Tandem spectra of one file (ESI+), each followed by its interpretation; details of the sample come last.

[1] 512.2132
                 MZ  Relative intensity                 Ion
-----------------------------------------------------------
           477.1778                  85        C24H29O10+
           459.1638                  44
           431.1689                  63
           413.1594                  43
           221.1376                  57
           199.1256                  56
           177.1123                 166          C8H17O4+
           134.0894                 100
           133.0860                 540          C6H13O3+
           102.0679                  80
            90.0635                 112
            89.0602                 999           C4H9O2+
            87.0446                 176           C4H7O2+
            80.0551                  95
Call: Likely formula C24H30O11 ([M+NH4]+, ion C24H34NO11+). Observed at 5.5 min.

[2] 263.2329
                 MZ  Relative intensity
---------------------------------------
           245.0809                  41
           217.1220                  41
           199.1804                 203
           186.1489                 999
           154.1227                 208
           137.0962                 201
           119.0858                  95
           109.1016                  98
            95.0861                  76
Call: Tentative formulas, best first: C13H31N2O3+ (score 0.27, explains 59%). Observed at 5.7 min.

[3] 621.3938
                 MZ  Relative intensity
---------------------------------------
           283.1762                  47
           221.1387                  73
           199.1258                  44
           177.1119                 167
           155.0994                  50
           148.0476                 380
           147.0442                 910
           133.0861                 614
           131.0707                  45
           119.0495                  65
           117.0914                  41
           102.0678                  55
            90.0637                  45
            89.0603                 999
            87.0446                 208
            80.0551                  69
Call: Small ions: 133.0861 C6H13O3+, 89.0603 C4H9O2+, 87.0446 C4H7O2+. Commonly read as 133.0861 (polyethylene glycol unit), 89.0603 (polyethylene glycol unit), though other structures fit. Observed at 5.9 min.

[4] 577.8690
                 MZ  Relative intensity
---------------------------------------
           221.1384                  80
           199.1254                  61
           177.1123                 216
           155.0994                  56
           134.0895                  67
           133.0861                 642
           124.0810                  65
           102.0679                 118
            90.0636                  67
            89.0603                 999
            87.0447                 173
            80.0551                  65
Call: Small ions: 133.0861 C6H13O3+, 89.0603 C4H9O2+, 87.0447 C4H7O2+. Commonly read as 133.0861 (polyethylene glycol unit), 89.0603 (polyethylene glycol unit), though other structures fit. Observed at 5.7 min.

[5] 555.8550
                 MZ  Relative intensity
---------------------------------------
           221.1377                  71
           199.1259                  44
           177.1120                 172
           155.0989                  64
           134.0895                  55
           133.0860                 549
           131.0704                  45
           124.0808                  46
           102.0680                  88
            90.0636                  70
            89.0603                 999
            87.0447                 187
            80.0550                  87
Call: Small ions: 133.0860 C6H13O3+, 89.0603 C4H9O2+, 87.0447 C4H7O2+. Commonly read as 133.0860 (polyethylene glycol unit), 89.0603 (polyethylene glycol unit), though other structures fit. Observed at 5.6 min.

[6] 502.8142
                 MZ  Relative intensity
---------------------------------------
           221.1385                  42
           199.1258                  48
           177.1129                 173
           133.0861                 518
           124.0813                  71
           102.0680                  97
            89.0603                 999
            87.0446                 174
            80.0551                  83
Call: Small ions: 133.0861 C6H13O3+, 89.0603 C4H9O2+, 87.0446 C4H7O2+. Commonly read as 133.0861 (polyethylene glycol unit), 89.0603 (polyethylene glycol unit), though other structures fit. Observed at 5.5 min.

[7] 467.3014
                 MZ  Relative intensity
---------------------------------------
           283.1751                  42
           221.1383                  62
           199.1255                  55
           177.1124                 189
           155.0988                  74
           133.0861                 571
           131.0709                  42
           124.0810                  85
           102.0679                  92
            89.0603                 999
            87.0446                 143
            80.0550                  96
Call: Small ions: 133.0861 C6H13O3+, 89.0603 C4H9O2+, 87.0446 C4H7O2+. Commonly read as 133.0861 (polyethylene glycol unit), 89.0603 (polyethylene glycol unit), though other structures fit. Tentative formulas, best first: C26H43O7+ (score 0.11, explains 71%). Observed at 5.2 min.

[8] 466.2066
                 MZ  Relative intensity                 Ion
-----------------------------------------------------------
           449.1792                 271
           431.1657                 314
           413.1992                  74
           413.1553                  59
           403.1741                 158
           385.2030                  95
           385.1630                 165
           367.1926                 100
           367.1522                  65
           357.1696                  66
           343.1917                  60         C21H27O4+
           343.1554                  63         C20H23O5+
           339.1951                  73
           339.1583                  59
           325.1807                  71         C21H25O3+
           297.1496                  62         C19H21O3+
           281.1531                  64
           205.1219                  57         C13H17O2+
           203.1074                  68         C13H15O2+
           189.0907                  69         C12H13O2+
           145.1014                  59           C11H13+
           137.1326                 361           C10H17+
           133.0496                 263           C5H9O4+
           127.0394                  58           C6H7O3+
           119.0861                  77            C9H11+
           115.0393                 425           C5H7O3+
           109.0653                  61            C7H9O+
           107.0860                  77            C8H11+
            97.0288                 285           C5H5O2+
            95.0860                 280            C7H11+
            95.0495                  66            C6H7O+
            89.0603                  73           C4H9O2+
            87.0447                 149           C4H7O2+
            85.0289                 163           C4H5O2+
            81.0705                 999             C6H9+
            79.0549                  58             C6H7+
Call: Ion formula probably C23H32NO9+. Observed at 6.3 min.

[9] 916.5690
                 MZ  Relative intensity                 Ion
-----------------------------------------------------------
           177.1120                 110 C8H17O4+ (piece *CCOCCOCCOCCO)
           175.0969                  55          C8H15O4+
           133.0860                 482 C6H13O3+ (piece *CCOCCOCCO)
            89.0603                 999 C4H9O2+ (piece *CCOCCO)
            87.0447                 279           C4H7O2+
Call: Likely OCCOCCOCCOCCOCCOCCOCCOCCOCCOCCOCCOCCOCCOCCOCCOCCOCCOCCOCCOCCO (C40H82O21, [M+NH4]+). Likely class: Organooxygen compounds. Observed at 5.3 min.
Candidates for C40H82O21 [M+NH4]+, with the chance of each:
OCCOCCOCCOCCOCCOCCOCCOCCOCCOCCOCCOCCOCCOCCOCCOCCOCCOCCOCCOCCO (76%)
not listed (24%)

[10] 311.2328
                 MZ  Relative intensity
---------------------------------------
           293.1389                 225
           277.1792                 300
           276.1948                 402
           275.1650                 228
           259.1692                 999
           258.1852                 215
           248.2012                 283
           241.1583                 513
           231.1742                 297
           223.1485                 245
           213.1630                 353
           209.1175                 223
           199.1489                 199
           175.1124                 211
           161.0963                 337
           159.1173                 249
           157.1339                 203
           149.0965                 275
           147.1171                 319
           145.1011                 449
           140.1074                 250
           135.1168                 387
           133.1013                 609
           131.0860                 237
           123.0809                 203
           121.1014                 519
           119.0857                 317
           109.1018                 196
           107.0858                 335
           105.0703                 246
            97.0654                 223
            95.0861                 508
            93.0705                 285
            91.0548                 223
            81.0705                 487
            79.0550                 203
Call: Small ions: 161.0963 C11H13O+, 157.1339 C8H17N2O+, 149.0965 C10H13O+, 147.1171 C11H15+, 140.1074 C8H14NO+, 135.1168 C10H15+, 133.1013 C10H13+, 123.0809 C8H11O+, 121.1014 C9H13+, 119.0857 C9H11+, 109.1018 C8H13+, 107.0858 C8H11+, 105.0703 C8H9+, 97.0654 C6H9O+, 95.0861 C7H11+, 93.0705 C7H9+, 91.0548 C7H7+, 81.0705 C6H9+. Commonly read as 91.0548 (benzyl or tropylium), though other structures fit. Observed at 6.3 min.

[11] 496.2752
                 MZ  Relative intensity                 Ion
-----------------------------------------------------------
           479.1888                  47
           461.1794                 114
           443.2101                  44
           433.1871                  78
           415.1756                  59
           163.0605                  56          C6H11O5+
           145.0496                 396           C6H9O4+
           137.1325                 374           C10H17+
           127.0392                 225           C6H7O3+
           109.1016                  48            C8H13+
            97.0289                 163           C5H5O2+
            95.0861                 207            C7H11+
            85.0290                 539           C4H5O2+
            81.0705                 999             C6H9+
            79.0549                  65             C6H7+
Call: [M+NH4]+ of C22H38O11; a weak lead is Jasminoside N, CC(C)=CCCC(C)=CCOC1OC(COC2OC(CO)C(O)C(O)C2O)C(O)C(O)C1O or something close to it. Observed at 6.1 min.
Candidates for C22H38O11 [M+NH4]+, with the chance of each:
Jasminoside N, CC(C)=CCCC(C)=CCOC1OC(COC2OC(CO)C(O)C(O)C2O)C(O)C(O)C1O (12%)
C=CC(C)(CCC=C(C)C)OC1OC(CO)C(OC2OC(CO)C(O)C(O)C2O)C(O)C1O (9%)
CC(C)=CCCC(C)=CCOC1OC(CO)C(OC2OC(CO)C(O)C(O)C2O)C(O)C1O (6%)
C=CC(C)(CCC=C(C)C)OC1OC(COC2OC(CO)C(O)C(O)C2O)C(O)C(O)C1O (in silico) (3%)
not listed (70%)

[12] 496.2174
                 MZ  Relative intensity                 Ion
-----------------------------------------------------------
           496.2152                 104         precursor
           479.1989                 242
           461.1896                 277
           461.1370                 167
           443.1698                 226
           433.1960                 222      C19H31NO10+•
           433.1426                 148
           425.1572                  85
           419.1721                  96         C22H27O8+
           415.1800                 246
           415.1342                 142
           401.1625                  89
           397.2046                  99
           397.1235                  90
           387.1427                 104
           371.1477                  98
           369.1705                 131         C22H25O5+
           369.1311                  95
           355.1549                 109         C21H23O5+
           325.1099                  88
           309.1471                 109
           269.1545                  86         C18H21O2+
           213.1275                  85          C15H17O+
           189.0920                  87         C12H13O2+
           163.0603                 127          C6H11O5+
           161.0962                 107          C11H13O+
           145.0497                 532           C6H9O4+
           137.1326                 404           C10H17+
           133.0861                  97          C6H13O3+
           127.0392                 226           C6H7O3+
           109.0652                  96            C7H9O+
            97.0289                 199           C5H5O2+
            95.0861                 101            C7H11+
            89.0602                 118           C4H9O2+
            85.0290                 609           C4H5O2+
            81.0705                 999             C6H9+
Call: Ion formula probably C24H34NO10+. Observed at 5.3 min.

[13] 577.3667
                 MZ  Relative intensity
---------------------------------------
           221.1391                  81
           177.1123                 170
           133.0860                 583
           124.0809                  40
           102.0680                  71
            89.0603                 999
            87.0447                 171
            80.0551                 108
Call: Small ions: 133.0860 C6H13O3+, 89.0603 C4H9O2+, 87.0447 C4H7O2+. Commonly read as 133.0860 (polyethylene glycol unit), 89.0603 (polyethylene glycol unit), though other structures fit. Observed at 5.7 min.

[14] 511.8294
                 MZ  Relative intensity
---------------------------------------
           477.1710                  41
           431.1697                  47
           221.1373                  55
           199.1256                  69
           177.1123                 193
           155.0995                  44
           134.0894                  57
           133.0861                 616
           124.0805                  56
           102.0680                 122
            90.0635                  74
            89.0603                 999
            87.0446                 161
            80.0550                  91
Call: Small ions: 133.0861 C6H13O3+, 89.0603 C4H9O2+, 87.0446 C4H7O2+. Commonly read as 133.0861 (polyethylene glycol unit), 89.0603 (polyethylene glycol unit), though other structures fit. Observed at 5.5 min.

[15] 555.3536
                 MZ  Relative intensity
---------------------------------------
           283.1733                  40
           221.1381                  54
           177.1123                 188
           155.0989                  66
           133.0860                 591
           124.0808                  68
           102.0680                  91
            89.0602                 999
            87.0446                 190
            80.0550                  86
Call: Small ions: 133.0860 C6H13O3+, 89.0602 C4H9O2+, 87.0446 C4H7O2+. Commonly read as 133.0860 (polyethylene glycol unit), 89.0602 (polyethylene glycol unit), though other structures fit. Observed at 5.6 min.

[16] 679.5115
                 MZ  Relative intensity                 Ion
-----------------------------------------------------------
           679.5109                 999         precursor
           661.5019                 160       C36H65N6O5+
           552.4409                  18
           472.2695                  16
           452.3600                  53       C24H46N5O3+
           436.3181                  27       C24H42N3O4+
           435.3354                  50
           343.3075                  25       C18H39N4O2+
           337.2138                  18
           336.2273                  59
           326.2801                  76
           309.2556                  28
           228.1600                  43        C12H22NO3+
           227.1750                  37
           226.1911                  68
           210.1488                 384        C12H20NO2+
           209.1648                 308        C12H21N2O+
           182.1542                 134         C11H20NO+
           139.0864                  35         C7H11N2O+
           128.0709                  46         C6H10NO2+
           114.0919                  32          C6H12NO+
           111.0447                  29           C6H7O2+
           100.1125                 309           C6H14N+
            83.0862                  32            C6H11+
Call: [M+H]+ of C36H66N6O6; a weak lead is O=C1CCCCC(=O)NCCCCCCNC(=O)CCCCC(=O)NCCCCCCNC(=O)CCCCC(=O)NCCCCCCN1 or something close to it. Likely class: Lactams. Observed at 5.4 min.
Candidates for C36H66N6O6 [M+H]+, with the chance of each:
O=C1CCCCC(=O)NCCCCCCNC(=O)CCCCC(=O)NCCCCCCNC(=O)CCCCC(=O)NCCCCCCN1 (35%)
not listed (65%)

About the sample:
Source given for the study: environmental samples
Instrument: Q Exactive
Preparation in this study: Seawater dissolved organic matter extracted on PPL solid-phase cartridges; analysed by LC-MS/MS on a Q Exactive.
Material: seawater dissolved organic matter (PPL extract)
Setting: coastal survey (MBHUI)
Extract: PPL solid phase extraction
Study: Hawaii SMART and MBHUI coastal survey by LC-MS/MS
